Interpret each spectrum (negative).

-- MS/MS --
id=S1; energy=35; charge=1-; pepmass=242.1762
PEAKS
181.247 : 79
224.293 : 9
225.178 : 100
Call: The ion is C13H24NO3-. A better scan would help confirm this. Much of the strong signal is not assigned to this ion. tR 62.7 min.

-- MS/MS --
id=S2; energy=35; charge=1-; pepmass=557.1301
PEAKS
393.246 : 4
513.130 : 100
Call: Best ion formula, uncertain: C27H25O13-. A better scan would help confirm this. Much of the strong signal is not assigned to this ion. tR 59.2 min.

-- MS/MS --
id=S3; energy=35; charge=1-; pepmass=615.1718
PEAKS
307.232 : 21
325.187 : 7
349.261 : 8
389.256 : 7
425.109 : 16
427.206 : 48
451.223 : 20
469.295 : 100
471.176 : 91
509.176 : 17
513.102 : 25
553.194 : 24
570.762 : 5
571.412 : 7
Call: The ion is C30H31O14-. A better scan would help confirm this. Much of the strong signal is not assigned to this ion. tR 57.7 min.

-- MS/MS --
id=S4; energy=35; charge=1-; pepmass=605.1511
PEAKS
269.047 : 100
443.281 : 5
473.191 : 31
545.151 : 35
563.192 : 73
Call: Best ion formula, uncertain: C28H29O15-. tR 58.3 min.

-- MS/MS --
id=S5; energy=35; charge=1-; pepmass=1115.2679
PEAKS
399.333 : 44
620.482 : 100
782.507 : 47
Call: Best ion formula, uncertain: C54H51O26-. This ion alone may not settle the call. Much of the strong signal is not assigned to this ion. tR 55.8 min.

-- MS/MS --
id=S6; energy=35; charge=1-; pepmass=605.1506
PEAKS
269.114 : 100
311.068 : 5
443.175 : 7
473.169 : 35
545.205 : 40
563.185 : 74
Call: Best ion formula, uncertain: C28H29O15-. A better scan would help confirm this. Much of the strong signal is not assigned to this ion. tR 62.1 min.

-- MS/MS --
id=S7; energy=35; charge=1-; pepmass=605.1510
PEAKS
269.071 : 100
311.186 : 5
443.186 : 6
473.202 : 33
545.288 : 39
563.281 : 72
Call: Best ion formula, uncertain: C28H29O15-. A better scan would help confirm this. Much of the strong signal is not assigned to this ion. tR 59.9 min.

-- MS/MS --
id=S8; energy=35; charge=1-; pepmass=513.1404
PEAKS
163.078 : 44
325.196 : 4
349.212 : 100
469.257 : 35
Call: The ion is C26H25O11-. A better scan would help confirm this. Much of the strong signal is not assigned to this ion. tR 58.3 min.

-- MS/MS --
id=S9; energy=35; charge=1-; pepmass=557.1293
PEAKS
513.140 : 100 <C26H25O11- loss of CO2>
Call: Ion C27H25O13-, likely [M-H]- of C27H26O13; structure open. A better scan would help confirm this. (p = 0.70). tR 57.5 min.

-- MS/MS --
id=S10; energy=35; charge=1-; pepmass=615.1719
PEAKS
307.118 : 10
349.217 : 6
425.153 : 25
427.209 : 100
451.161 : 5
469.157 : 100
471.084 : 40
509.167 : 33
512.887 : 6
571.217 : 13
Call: The ion is C30H31O14-. A better scan would help confirm this. tR 55.9 min.

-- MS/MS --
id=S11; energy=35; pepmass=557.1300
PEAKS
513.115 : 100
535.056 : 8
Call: Best ion formula, uncertain: C27H25O13-. A better scan would help confirm this. Much of the strong signal is not assigned to this ion. tR 60.5 min.

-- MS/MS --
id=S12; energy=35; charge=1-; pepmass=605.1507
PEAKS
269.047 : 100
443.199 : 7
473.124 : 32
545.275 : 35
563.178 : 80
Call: Best ion formula, uncertain: C28H29O15-. tR 63.0 min.

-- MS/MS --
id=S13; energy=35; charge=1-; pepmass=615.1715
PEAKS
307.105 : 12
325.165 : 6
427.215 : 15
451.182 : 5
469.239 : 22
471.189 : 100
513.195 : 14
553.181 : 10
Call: The ion is C30H31O14-. A better scan would help confirm this. Much of the strong signal is not assigned to this ion. tR 59.1 min.

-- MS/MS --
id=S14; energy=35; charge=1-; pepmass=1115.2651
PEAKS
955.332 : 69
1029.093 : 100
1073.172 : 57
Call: Best ion formula, uncertain: C54H51O26-. This ion alone may not settle the call. Much of the strong signal is not assigned to this ion. tR 56.8 min.

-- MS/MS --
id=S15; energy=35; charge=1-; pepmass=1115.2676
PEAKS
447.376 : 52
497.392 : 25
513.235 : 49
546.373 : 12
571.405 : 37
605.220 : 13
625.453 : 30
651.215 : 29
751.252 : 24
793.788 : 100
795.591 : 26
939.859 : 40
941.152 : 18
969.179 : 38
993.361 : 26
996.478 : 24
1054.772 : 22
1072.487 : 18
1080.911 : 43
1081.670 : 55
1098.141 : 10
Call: Best ion formula, uncertain: C54H51O26-. This ion alone may not settle the call. Much of the strong signal is not assigned to this ion. tR 55.9 min.

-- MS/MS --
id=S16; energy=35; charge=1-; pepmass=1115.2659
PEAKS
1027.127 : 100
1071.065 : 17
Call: Best ion formula, uncertain: C54H51O26-. This ion alone may not settle the call. Much of the strong signal is not assigned to this ion. tR 59.0 min.

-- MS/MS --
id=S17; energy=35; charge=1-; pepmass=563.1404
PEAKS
269.097 : 100 <C20H13O->
431.284 : 19
Call: [M-H]- of C26H28O14; a weak lead is Apiin, O=c1cc(-c2ccc(O)cc2)oc2cc(OC3OC(CO)C(O)C(O)C3OC3OCC(O)(CO)C3O)cc(O)c12 or something close to it. (p = 0.64). tR 62.9 min.
Chance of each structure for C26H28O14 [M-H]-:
  20% Schaftoside, O=c1cc(-c2ccc(O)cc2)oc2c(C3OCC(O)C(O)C3O)c(O)c(C3OC(CO)C(O)C(O)C3O)c(O)c12
  7% Apiin, O=c1cc(-c2ccc(O)cc2)oc2cc(OC3OC(CO)C(O)C(O)C3OC3OCC(O)(CO)C3O)cc(O)c12
  4% Isoschaftoside, O=c1cc(-c2ccc(O)cc2)oc2c(C3OC(CO)C(O)C(O)C3O)c(O)c(C3OCC(O)C(O)C3O)c(O)c12
  69% none of these

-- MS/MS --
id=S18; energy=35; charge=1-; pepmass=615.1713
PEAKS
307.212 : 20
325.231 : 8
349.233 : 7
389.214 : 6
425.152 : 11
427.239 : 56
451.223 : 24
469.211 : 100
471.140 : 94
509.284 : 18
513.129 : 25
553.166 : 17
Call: The ion is C30H31O14-. A better scan would help confirm this. Much of the strong signal is not assigned to this ion. tR 56.7 min.

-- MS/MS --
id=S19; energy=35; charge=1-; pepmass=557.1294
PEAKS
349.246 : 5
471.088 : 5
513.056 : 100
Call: Best ion formula, uncertain: C27H25O13-. A better scan would help confirm this. Much of the strong signal is not assigned to this ion. tR 56.0 min.

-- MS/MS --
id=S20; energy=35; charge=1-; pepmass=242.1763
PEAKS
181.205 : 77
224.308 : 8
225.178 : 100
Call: The ion is C13H24NO3-. A better scan would help confirm this. Much of the strong signal is not assigned to this ion. tR 62.8 min.

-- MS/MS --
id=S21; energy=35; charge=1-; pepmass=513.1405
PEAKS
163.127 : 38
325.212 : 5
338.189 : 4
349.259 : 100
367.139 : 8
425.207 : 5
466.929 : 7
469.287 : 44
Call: The ion is C26H25O11-. A better scan would help confirm this. Much of the strong signal is not assigned to this ion. tR 63.0 min.

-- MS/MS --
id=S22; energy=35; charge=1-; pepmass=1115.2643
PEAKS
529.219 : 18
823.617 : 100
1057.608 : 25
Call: Best ion formula, uncertain: C54H51O26-. This ion alone may not settle the call. Much of the strong signal is not assigned to this ion. tR 56.9 min.

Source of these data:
Listed for the study as a whole: Petroselinum crispum, blank sample
Acquired on: LTQ-FT (Thermo Fisher Scientific)
This injection: tissue: shoot; cultivar: Paramount; organism: Petroselinum crispum
Data set: LC-MS analysis of parsley
